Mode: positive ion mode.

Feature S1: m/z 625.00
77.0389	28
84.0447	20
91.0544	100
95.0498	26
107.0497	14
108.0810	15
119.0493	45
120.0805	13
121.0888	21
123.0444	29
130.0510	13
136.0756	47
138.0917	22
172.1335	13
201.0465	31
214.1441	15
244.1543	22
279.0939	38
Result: Likely inorganic or metal-containing ion. This scan alone may not settle the call. Confidence 0.78. Retention 0.8 min.

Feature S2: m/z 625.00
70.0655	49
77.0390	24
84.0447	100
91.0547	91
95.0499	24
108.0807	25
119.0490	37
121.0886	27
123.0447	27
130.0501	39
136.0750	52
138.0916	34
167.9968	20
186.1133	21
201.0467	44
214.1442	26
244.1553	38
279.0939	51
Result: Likely inorganic or metal-containing ion. This scan alone may not settle the call. Confidence 0.78. Retention 0.8 min.

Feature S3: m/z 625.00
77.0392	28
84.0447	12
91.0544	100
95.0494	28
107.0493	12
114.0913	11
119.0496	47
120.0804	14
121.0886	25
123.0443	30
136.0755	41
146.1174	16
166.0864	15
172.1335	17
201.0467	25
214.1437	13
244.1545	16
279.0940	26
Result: Likely inorganic or metal-containing ion. This scan alone may not settle the call. Confidence 0.78. Retention 0.8 min.

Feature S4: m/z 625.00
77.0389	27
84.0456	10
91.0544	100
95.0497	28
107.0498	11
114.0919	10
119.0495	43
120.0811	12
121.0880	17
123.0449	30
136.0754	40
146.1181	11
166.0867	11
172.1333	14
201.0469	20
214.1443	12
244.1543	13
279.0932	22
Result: Likely inorganic or metal-containing ion. This scan alone may not settle the call. Confidence 0.78. Retention 0.8 min.

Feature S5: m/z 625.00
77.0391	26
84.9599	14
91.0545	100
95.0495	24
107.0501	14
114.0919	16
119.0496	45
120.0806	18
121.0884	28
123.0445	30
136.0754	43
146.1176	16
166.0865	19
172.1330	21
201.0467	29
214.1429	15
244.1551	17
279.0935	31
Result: Likely inorganic or metal-containing ion. This scan alone may not settle the call. Confidence 0.78. Retention 0.8 min.

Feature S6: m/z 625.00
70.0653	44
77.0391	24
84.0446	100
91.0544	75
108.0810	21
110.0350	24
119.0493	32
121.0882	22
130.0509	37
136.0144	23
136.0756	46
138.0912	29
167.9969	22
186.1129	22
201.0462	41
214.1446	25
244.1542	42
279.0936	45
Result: Likely inorganic or metal-containing ion. This scan alone may not settle the call. Confidence 0.78. Retention 0.8 min.

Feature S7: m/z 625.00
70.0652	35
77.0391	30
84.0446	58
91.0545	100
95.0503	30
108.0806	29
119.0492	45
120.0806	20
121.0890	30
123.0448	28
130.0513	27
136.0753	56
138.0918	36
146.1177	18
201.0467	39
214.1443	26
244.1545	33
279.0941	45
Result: Likely inorganic or metal-containing ion. This scan alone may not settle the call. Confidence 0.78. Retention 0.8 min.

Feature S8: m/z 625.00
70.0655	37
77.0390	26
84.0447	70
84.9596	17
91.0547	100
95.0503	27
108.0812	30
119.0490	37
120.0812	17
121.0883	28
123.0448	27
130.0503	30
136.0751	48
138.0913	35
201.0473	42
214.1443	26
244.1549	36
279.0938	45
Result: Likely inorganic or metal-containing ion. This scan alone may not settle the call. Confidence 0.78. Retention 0.8 min.

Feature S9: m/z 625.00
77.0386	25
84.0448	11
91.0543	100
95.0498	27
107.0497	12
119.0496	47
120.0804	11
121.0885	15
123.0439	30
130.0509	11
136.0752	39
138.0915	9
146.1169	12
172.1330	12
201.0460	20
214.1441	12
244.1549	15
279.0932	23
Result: Likely inorganic or metal-containing ion. This scan alone may not settle the call. Confidence 0.78. Retention 0.8 min.

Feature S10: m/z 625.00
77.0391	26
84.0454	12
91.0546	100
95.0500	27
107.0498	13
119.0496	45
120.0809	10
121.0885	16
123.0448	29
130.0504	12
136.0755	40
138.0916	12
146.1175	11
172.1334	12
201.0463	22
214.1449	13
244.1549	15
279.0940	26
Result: Likely inorganic or metal-containing ion. This scan alone may not settle the call. Confidence 0.78. Retention 0.8 min.

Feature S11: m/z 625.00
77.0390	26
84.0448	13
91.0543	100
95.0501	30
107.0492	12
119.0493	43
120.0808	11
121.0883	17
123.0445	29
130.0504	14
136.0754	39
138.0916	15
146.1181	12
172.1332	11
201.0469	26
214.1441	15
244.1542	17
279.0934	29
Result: Likely inorganic or metal-containing ion. This scan alone may not settle the call. Confidence 0.78. Retention 0.8 min.

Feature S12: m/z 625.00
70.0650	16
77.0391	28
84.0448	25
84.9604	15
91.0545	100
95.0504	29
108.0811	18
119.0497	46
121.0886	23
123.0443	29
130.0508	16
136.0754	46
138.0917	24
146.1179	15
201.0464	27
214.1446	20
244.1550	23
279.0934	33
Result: Likely inorganic or metal-containing ion. This scan alone may not settle the call. Confidence 0.78. Retention 0.8 min.

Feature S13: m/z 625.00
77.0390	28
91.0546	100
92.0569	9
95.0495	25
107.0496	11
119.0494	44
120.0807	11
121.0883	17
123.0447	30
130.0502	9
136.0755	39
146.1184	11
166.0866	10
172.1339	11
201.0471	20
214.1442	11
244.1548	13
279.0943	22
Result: Likely inorganic or metal-containing ion. This scan alone may not settle the call. Confidence 0.78. Retention 0.8 min.

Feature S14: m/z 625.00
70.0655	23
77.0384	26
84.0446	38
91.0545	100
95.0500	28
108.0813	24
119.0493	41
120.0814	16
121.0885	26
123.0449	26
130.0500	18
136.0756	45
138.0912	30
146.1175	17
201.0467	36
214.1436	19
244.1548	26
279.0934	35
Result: Likely inorganic or metal-containing ion. This scan alone may not settle the call. Confidence 0.78. Retention 0.8 min.

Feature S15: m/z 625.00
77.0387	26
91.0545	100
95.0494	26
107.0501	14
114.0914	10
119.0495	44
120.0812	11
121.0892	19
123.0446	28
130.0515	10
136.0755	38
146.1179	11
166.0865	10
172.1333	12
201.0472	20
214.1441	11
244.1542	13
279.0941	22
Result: Likely inorganic or metal-containing ion. This scan alone may not settle the call. Confidence 0.78. Retention 0.8 min.

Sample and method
Source given for the study: cover crops
Method: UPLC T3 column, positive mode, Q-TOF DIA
Setting: hydroponic
Material: root exudate
Dataset: CoverCrop RootExudates LCMS/MS DIA
